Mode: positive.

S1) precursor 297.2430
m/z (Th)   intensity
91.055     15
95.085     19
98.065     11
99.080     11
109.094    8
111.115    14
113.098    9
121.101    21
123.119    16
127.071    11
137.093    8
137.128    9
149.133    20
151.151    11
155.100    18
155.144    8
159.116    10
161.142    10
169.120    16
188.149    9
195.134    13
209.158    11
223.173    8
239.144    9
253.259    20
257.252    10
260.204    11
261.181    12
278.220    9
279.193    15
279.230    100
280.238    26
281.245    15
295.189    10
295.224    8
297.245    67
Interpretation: Ranked ion formulas (unconfirmed): C18H33O3+ (score 0.91, explains 42%). Top candidate: [M+H]+ of C18H32O3. If C18H33O3+: fragment formulas: 279.230 C18H31O2+, 159.116 C12H15+, 155.144 C10H19O+, 149.133 C11H17+, 121.101 C9H13+, 99.080 C6H11O+, 95.085 C7H11+. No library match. RT = 6.3 min

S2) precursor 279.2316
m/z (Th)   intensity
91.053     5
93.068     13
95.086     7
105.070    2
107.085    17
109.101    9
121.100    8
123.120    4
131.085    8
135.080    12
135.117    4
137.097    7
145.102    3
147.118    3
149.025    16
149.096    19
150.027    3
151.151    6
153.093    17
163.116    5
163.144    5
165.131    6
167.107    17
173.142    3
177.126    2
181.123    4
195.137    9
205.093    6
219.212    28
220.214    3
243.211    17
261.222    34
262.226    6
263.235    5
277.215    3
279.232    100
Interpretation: A weak lead: FA 18:3, C18H30O2, [M+H]+. This scan alone may not settle the call. Confidence 0.62. RT = 6.3 min.
Peaks:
91.053 C7H7+
93.068 C7H9+
95.086 C7H11+
105.070 C8H9+
107.085 C8H11+
109.101 C8H13+
121.100 C9H13+
131.085 C10H11+
135.080 C9H11O+
135.117 C10H15+
137.097 C9H13O+
149.096 C10H13O+
167.107 C10H15O2+
177.126 C12H17O+
181.123 C11H17O2+ (C7H14 lost)
195.137 C12H19O2+ (C6H12 lost)
219.212 C16H27+ (C2H4O2 lost)
243.211 C18H27+ (2 H2O lost)
261.222 C18H29O+ (H2O lost)
279.232 C18H31O2+ precursor

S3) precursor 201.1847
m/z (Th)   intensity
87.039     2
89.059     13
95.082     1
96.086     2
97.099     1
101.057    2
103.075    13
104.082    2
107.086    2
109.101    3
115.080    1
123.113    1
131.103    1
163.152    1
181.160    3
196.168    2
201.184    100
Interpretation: Likely Dodecanoic acid, CCCCCCCCCCCC(=O)O or a close isomer (C12H24O2, [M+H]+). Class: Fatty Acyls. Confidence 0.72. RT = 6.3 min.
Peaks:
103.075 C5H11O2+ (C7H14 lost)
107.086 C8H11+ (C4H14O2 lost)
109.101 C8H13+ (C4H12O2 lost)
201.184 C12H25O2+ precursor
Ranked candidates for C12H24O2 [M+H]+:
Dodecanoic acid, CCCCCCCCCCCC(=O)O 0.72
something else 0.28

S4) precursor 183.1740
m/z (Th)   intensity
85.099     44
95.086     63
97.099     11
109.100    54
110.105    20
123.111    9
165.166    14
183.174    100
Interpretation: Ion C12H23O+, likely [M+H-H2O]+ of C12H24O2; structure open. This scan alone may not settle the call. Confidence 0.79. RT = 6.3 min.
Peaks:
95.086 C7H11+ (C5H12O lost)
109.100 C8H13+ (C4H10O lost)
183.174 C12H23O+ precursor
Ranked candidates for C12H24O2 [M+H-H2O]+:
Dodecanoic acid, CCCCCCCCCCCC(=O)O 0.23
something else 0.77

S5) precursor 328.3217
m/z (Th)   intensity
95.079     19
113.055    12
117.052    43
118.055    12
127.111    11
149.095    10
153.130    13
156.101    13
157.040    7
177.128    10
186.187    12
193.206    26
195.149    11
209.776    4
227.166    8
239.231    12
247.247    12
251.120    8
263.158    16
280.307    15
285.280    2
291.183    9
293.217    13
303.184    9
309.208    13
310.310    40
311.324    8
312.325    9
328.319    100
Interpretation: The ion is C20H42NO2+. This scan alone may not settle the call. RT = 6.2 min

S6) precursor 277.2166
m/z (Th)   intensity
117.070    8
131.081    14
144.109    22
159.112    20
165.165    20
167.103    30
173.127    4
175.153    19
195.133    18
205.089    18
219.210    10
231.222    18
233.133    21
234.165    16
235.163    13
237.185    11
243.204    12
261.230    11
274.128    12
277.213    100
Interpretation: Ion formula probably C18H29O2+. This scan alone may not settle the call. Much of the strong signal is not assigned to this ion. RT = 6.2 min

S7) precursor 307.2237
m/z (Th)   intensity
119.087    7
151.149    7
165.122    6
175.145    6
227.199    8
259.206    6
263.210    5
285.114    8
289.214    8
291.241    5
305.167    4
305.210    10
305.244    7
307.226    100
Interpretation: The ion is C17H32NaO3+. This ion alone may not settle the call. RT = 6.2 min

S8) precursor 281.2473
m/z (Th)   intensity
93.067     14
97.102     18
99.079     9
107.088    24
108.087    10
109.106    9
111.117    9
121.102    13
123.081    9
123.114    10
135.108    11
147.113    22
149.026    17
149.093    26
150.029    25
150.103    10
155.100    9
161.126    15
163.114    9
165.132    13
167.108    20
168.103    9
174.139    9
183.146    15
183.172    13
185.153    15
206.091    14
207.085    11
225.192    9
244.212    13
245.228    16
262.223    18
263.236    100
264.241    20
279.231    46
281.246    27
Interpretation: The ion is C18H33O2+. RT = 6.3 min

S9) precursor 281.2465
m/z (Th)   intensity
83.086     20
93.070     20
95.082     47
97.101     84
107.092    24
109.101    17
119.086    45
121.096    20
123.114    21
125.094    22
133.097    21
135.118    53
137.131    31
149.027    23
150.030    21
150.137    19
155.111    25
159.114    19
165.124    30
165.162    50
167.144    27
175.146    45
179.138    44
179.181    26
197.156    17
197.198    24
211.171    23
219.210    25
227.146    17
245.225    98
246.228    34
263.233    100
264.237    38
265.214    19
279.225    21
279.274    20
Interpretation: Neutral losses: 2 H2O to 245.225. Small ions: 167.144 C11H19O+, 109.101 C8H13+, 97.101 C7H13+, 93.070 C7H9+, 83.086 C6H11+. No formula scored well. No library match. RT = 6.3 min

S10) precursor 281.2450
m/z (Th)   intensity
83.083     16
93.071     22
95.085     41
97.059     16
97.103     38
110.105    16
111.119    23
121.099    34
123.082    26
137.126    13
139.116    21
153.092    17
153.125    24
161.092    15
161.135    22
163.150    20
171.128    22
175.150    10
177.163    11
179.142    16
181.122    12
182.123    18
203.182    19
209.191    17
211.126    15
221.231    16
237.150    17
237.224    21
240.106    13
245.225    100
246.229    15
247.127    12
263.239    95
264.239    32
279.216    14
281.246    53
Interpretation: The ion is C18H33O2+. This scan alone may not settle the call. RT = 6.2 min

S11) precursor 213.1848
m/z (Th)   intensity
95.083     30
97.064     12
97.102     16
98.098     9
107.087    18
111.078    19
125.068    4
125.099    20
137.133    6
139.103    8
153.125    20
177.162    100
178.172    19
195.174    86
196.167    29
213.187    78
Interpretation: Neutral losses: H2O to 195.174. Ranked ion formulas (unconfirmed): C13H25O2+ (score 0.93, explains 45%). Top candidate: [M+H]+ of C13H24O2. If C13H25O2+: main product ions: 195.174 C13H23O+, 177.162 C13H21+, 97.102 C7H13+, 97.064 C6H9O+. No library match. RT = 6.2 min

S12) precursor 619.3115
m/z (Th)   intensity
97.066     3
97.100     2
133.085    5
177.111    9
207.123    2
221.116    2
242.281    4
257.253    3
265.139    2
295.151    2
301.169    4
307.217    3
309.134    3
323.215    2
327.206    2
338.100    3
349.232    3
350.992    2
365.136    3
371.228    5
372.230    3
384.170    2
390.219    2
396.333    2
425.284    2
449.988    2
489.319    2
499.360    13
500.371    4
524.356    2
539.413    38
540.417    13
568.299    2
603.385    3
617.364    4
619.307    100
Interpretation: Small ions: 97.100 C7H13+, 97.066 C6H9O+. No formula scored well. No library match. RT = 6.2 min

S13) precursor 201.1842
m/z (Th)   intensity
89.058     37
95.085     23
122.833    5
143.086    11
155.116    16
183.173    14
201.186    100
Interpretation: The ion is C12H25O2+. This scan alone may not settle the call. RT = 6.3 min

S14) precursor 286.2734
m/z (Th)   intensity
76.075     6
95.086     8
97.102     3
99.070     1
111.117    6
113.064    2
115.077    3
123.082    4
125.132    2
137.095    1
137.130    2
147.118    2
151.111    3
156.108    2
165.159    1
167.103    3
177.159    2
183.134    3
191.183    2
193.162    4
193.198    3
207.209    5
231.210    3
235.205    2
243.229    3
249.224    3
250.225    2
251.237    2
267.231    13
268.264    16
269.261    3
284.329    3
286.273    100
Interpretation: Ion C17H36NO2+, likely [M+H]+ of C17H35NO2; structure open. RT = 6.2 min

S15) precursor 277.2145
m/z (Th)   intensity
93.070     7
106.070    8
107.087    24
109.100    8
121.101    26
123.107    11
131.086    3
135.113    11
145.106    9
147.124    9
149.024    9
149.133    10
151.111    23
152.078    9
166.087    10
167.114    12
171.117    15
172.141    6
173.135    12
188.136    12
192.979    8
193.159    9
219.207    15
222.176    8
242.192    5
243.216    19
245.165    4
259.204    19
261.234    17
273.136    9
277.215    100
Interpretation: The ion is C16H30NaO2+. This ion alone may not settle the call. RT = 6.2 min

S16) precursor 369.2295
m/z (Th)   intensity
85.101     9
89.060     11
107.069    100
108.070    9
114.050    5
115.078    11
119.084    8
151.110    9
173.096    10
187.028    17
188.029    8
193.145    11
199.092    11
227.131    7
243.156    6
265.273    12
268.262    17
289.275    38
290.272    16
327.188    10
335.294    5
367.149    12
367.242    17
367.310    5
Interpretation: Small ions: 107.069 C4H11O3+, 89.060 C4H9O2+, 85.101 C6H13+. No formula scored well. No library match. RT = 6.2 min

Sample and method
Species: Homo sapiens
MS platform: maXis
Preparation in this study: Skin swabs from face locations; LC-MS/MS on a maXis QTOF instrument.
Time: day 14, 24 hours after use
Treatment: Colgate facial cleanser
Material: facial skin swab
Data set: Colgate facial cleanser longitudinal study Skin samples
Tags: Facial cleanser, skin, temporal
MassIVE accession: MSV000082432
